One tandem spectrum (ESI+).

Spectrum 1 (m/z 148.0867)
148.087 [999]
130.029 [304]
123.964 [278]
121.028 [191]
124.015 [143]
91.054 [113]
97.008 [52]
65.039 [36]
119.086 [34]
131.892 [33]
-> Best ion formula, uncertain: C8H10N3+. This scan alone may not settle the call. Retention 5.0 min.

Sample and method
Source given for the study: C57BL/6N
Mass spectrometer: Q Exactive
Latitude and longitude as deposited: 42.06 N, 87.67 W
Time: surgery
Material: drinking water
Method: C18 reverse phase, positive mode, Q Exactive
Extract: methanol-water (1:1)
Study: ONR Primary - Stool
